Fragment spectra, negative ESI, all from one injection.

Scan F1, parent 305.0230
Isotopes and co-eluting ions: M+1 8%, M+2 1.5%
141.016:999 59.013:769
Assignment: Probably not a sample metabolite as such: salt cluster ion, C8H12O8Na3-. Confidence 0.97. RT 12.2 min. CE 30.

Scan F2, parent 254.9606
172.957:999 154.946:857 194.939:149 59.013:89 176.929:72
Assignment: Likely inorganic or metal-containing ion. Confidence 0.80. The spectrum may be mixed. RT 12.2 min. CE 30.

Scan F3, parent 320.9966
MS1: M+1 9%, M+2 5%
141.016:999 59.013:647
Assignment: Probably not a sample metabolite as such: salt cluster ion, C8H12O8Na2K-. A better scan would help confirm this. Confidence 0.95. RT 12.2 min. CE 30.

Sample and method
Species: Mus musculus
Mass spectrometer: Thermo Q Exactive HF-X Orbitrap
Preparation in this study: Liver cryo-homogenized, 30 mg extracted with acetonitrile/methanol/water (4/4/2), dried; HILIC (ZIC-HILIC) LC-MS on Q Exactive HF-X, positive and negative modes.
Extract: acetonitrile/methanol/water 4/4/2
Material: Liver
Method: HILIC negative mode
Treatment: fasting 18 h
Genotype: hepatic Pptc7 knockout
Project: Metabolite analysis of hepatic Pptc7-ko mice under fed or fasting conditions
